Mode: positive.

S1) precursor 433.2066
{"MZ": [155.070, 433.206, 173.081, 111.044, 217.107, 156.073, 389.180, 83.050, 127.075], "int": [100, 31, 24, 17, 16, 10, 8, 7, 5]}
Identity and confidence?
Tentatively 1,4,7,14,17,20-hexaoxacyclohexacosane-8,13,21,26-tetrone, O=C1CCCCC(=O)OCCOCCOC(=O)CCCCC(=O)OCCOCCO1 (C20H32O10, [M+H]+). Class: Carboxylic acids and derivatives. It comes off at 5.6 min.
Ranked candidates for C20H32O10 [M+H]+: 1,4,7,14,17,20-hexaoxacyclohexacosane-8,13,21,26-tetrone, O=C1CCCCC(=O)OCCOCCOC(=O)CCCCC(=O)OCCOCCO1 (0.67); other (0.33)
Peak formulas, by exact mass: 83.050 C5H7O+; 111.044 C6H7O2+; 127.075 C7H11O2+; 173.081 C8H13O4+; 217.107 C10H17O5+; 389.180 C18H29O9+ (C2H4O lost); 433.206 precursor

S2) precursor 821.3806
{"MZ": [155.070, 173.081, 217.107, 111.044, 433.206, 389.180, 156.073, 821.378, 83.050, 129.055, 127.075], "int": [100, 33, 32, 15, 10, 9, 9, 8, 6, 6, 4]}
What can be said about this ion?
Tentative composition C38H61O19+. It comes off at 5.7 min.
Ranked candidates for C38H60O19 [M+H]+: O=C1CCCCC(=O)OCCOCCOC(=O)CCCCC(=O)OCCOC(=O)CCCCC(=O)OCCOCCOC(=O)CCCCC(=O)OCCOCCO1 (in silico) (0.18); other (0.82)
Peak formulas, by exact mass: 83.050 C5H7O+; 111.044 C6H7O2+; 127.075 C7H11O2+; 129.055 C6H9O3+; 173.081 C8H13O4+; 217.107 C10H17O5+; 389.180 C18H29O9+; 433.206 C20H33O10+; 821.378 precursor

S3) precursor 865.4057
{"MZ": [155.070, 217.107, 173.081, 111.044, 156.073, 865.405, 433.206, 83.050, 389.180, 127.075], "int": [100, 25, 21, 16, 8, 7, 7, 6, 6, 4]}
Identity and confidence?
Tentative composition C40H65O20+. It comes off at 5.7 min.
Peak formulas, by exact mass: 83.050 C5H7O+; 111.044 C6H7O2+; 127.075 C7H11O2+; 173.081 C8H13O4+; 217.107 C10H17O5+; 389.180 C18H29O9+; 865.405 precursor

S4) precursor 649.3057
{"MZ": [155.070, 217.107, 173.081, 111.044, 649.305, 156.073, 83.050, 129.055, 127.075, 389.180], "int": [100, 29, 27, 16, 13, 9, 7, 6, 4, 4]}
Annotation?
Tentative composition C30H49O15+. It comes off at 5.5 min.
Ranked candidates for C30H48O15 [M+H]+: O=C1CCCCC(=O)OCCOCCOC(=O)CCCCC(=O)OCCOCCOC(=O)CCCCC(=O)OCCOCCO1 (in silico) (0.22); other (0.78)
Peak formulas, by exact mass: 83.050 C5H7O+; 111.044 C6H7O2+; 127.075 C7H11O2+; 129.055 C6H9O3+; 173.081 C8H13O4+; 217.107 C10H17O5+; 389.180 C18H29O9+; 649.305 precursor

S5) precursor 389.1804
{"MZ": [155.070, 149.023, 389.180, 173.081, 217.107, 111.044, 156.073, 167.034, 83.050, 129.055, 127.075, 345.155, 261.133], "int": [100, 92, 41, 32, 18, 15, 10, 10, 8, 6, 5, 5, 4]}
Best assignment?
Tentatively 1,4,7,14,17-pentaoxacyclotricosane-8,13,18,23-tetrone, O=C1CCCCC(=O)OCCOC(=O)CCCCC(=O)OCCOCCO1 (C18H28O9, [M+H]+). It comes off at 5.6 min.
Ranked candidates for C18H28O9 [M+H]+: 1,4,7,14,17-pentaoxacyclotricosane-8,13,18,23-tetrone, O=C1CCCCC(=O)OCCOC(=O)CCCCC(=O)OCCOCCO1 (0.65); other (0.35)
Peak formulas, by exact mass: 83.050 C5H7O+; 111.044 C6H7O2+; 127.075 C7H11O2+; 129.055 C6H9O3+; 149.023 C8H5O3+; 167.034 C8H7O4+; 173.081 C8H13O4+; 217.107 C10H17O5+ (C8H12O4 lost); 261.133 C12H21O6+ (C6H8O3 lost); 345.155 C16H25O8+ (C2H4O lost); 389.180 precursor

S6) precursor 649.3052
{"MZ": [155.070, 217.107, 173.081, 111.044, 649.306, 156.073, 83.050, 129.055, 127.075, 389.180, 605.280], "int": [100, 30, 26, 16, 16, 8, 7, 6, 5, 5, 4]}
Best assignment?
Tentative composition C30H49O15+. It comes off at 5.7 min.
Ranked candidates for C30H48O15 [M+H]+: O=C1CCCCC(=O)OCCOCCOC(=O)CCCCC(=O)OCCOCCOC(=O)CCCCC(=O)OCCOCCO1 (in silico) (0.22); other (0.78)
Peak formulas, by exact mass: 83.050 C5H7O+; 111.044 C6H7O2+; 127.075 C7H11O2+; 129.055 C6H9O3+; 173.081 C8H13O4+; 217.107 C10H17O5+; 389.180 C18H29O9+; 605.280 C28H45O14+ (C2H4O lost); 649.306 precursor

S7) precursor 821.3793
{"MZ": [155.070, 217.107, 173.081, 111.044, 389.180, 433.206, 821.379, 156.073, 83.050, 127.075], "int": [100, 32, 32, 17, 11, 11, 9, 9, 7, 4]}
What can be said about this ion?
Tentative composition C38H61O19+. It comes off at 5.6 min.
Ranked candidates for C38H60O19 [M+H]+: O=C1CCCCC(=O)OCCOCCOC(=O)CCCCC(=O)OCCOC(=O)CCCCC(=O)OCCOCCOC(=O)CCCCC(=O)OCCOCCO1 (in silico) (0.18); other (0.82)
Peak formulas, by exact mass: 83.050 C5H7O+; 111.044 C6H7O2+; 127.075 C7H11O2+; 173.081 C8H13O4+; 217.107 C10H17O5+; 389.180 C18H29O9+; 433.206 C20H33O10+; 821.379 precursor

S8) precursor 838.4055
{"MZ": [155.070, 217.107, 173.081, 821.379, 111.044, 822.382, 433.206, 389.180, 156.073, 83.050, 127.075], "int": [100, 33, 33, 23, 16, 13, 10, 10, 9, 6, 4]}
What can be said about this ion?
Likely formula C38H60O19 ([M+NH4]+, ion C38H64NO19+). It comes off at 5.5 min.
Peak formulas, by exact mass: 83.050 C5H7O+; 111.044 C6H7O2+; 127.075 C7H11O2+; 173.081 C8H13O4+; 217.107 C10H17O5+; 389.180 C18H29O9+; 821.379 C38H61O19+ (NH3 lost); 822.382 C37H60NO19+ (CH4 lost)

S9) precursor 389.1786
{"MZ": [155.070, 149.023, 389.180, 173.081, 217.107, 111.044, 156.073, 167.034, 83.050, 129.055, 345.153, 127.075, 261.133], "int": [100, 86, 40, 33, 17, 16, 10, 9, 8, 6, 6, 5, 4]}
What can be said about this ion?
Tentatively 1,4,7,14,17-pentaoxacyclotricosane-8,13,18,23-tetrone, O=C1CCCCC(=O)OCCOC(=O)CCCCC(=O)OCCOCCO1 (C18H28O9, [M+H]+). It comes off at 5.5 min.
Ranked candidates for C18H28O9 [M+H]+: 1,4,7,14,17-pentaoxacyclotricosane-8,13,18,23-tetrone, O=C1CCCCC(=O)OCCOC(=O)CCCCC(=O)OCCOCCO1 (0.65); other (0.35)
Peak formulas, by exact mass: 83.050 C5H7O+; 111.044 C6H7O2+; 127.075 C7H11O2+; 129.055 C6H9O3+; 149.023 C8H5O3+; 167.034 C8H7O4+; 173.081 C8H13O4+; 217.107 C10H17O5+ (C8H12O4 lost); 261.133 C12H21O6+ (C6H8O3 lost); 345.153 C16H25O8+ (C2H4O lost); 389.180 precursor

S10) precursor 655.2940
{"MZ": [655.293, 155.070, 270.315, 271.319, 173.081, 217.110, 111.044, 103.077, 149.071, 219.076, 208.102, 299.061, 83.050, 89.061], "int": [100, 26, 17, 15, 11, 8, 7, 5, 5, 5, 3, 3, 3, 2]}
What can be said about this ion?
By mass alone: 103.077 C5H11O2+, 89.061 C4H9O2+. No formula scored well. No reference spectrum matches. It comes off at 5.6 min.

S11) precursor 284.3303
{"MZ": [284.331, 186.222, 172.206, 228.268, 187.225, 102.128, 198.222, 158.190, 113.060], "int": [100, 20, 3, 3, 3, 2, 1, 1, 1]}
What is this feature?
Tentative composition C19H42N+. It comes off at 5.6 min.
Peak formulas, by exact mass: 102.128 C6H16N+ (C13H26 lost); 158.190 C10H24N+ (C9H18 lost); 172.206 C11H26N+ (C8H16 lost); 186.222 C12H28N+ (C7H14 lost); 198.222 C13H28N+ (C6H14 lost); 228.268 C15H34N+ (C4H8 lost); 284.331 precursor

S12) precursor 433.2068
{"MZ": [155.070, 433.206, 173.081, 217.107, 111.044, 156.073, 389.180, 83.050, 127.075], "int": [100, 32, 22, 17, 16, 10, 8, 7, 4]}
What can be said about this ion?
Tentatively 1,4,7,14,17,20-hexaoxacyclohexacosane-8,13,21,26-tetrone, O=C1CCCCC(=O)OCCOCCOC(=O)CCCCC(=O)OCCOCCO1 (C20H32O10, [M+H]+). Class: Carboxylic acids and derivatives. It comes off at 5.7 min.
Ranked candidates for C20H32O10 [M+H]+: 1,4,7,14,17,20-hexaoxacyclohexacosane-8,13,21,26-tetrone, O=C1CCCCC(=O)OCCOCCOC(=O)CCCCC(=O)OCCOCCO1 (0.67); other (0.33)
Peak formulas, by exact mass: 83.050 C5H7O+; 111.044 C6H7O2+; 127.075 C7H11O2+; 173.081 C8H13O4+; 217.107 C10H17O5+; 389.180 C18H29O9+ (C2H4O lost); 433.206 precursor

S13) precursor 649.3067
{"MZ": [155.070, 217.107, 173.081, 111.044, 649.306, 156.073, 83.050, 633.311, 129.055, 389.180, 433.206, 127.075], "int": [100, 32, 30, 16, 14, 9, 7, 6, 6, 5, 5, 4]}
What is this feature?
Tentative composition C30H49O15+. It comes off at 5.6 min.
Ranked candidates for C30H48O15 [M+H]+: O=C1CCCCC(=O)OCCOCCOC(=O)CCCCC(=O)OCCOCCOC(=O)CCCCC(=O)OCCOCCO1 (in silico) (0.22); other (0.78)
Peak formulas, by exact mass: 83.050 C5H7O+; 111.044 C6H7O2+; 127.075 C7H11O2+; 129.055 C6H9O3+; 173.081 C8H13O4+; 217.107 C10H17O5+; 389.180 C18H29O9+; 433.206 C20H33O10+; 649.306 precursor

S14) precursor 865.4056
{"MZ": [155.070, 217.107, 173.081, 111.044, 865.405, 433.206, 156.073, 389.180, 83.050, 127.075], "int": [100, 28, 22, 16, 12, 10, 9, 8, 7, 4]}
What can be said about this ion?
Likely formula C40H64O20 ([M+H]+, ion C40H65O20+). It comes off at 5.5 min.
Ranked candidates for C40H64O20 [M+H]+: O=C1CCCCC(=O)OCCOCCOC(=O)CCCCC(=O)OCCOCCOC(=O)CCCCC(=O)OCCOCCOC(=O)CCCCC(=O)OCCOCCO1 (in silico) (0.20); other (0.80)
Peak formulas, by exact mass: 83.050 C5H7O+; 111.044 C6H7O2+; 127.075 C7H11O2+; 173.081 C8H13O4+; 217.107 C10H17O5+; 389.180 C18H29O9+; 865.405 precursor

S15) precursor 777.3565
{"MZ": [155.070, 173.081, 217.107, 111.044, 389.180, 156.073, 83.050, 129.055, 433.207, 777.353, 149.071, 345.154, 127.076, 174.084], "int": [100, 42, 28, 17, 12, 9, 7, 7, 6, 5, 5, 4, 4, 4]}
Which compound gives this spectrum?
Tentative composition C36H57O18+. Another ion of the same compound would help confirm this. It comes off at 5.6 min.
Peak formulas, by exact mass: 83.050 C5H7O+; 111.044 C6H7O2+; 127.076 C7H11O2+; 129.055 C6H9O3+; 173.081 C8H13O4+; 217.107 C10H17O5+; 345.154 C16H25O8+; 389.180 C18H29O9+; 433.207 C20H33O10+; 777.353 precursor

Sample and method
Sample origin: Homo sapiens
Instrument: Q Exactive
Study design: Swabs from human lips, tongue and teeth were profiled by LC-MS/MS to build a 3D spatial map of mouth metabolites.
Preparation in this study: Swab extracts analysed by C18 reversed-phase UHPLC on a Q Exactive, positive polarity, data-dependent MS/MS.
Method: C18 RP-UHPLC, Q Exactive, positive mode
Material: mouth swab
Dataset: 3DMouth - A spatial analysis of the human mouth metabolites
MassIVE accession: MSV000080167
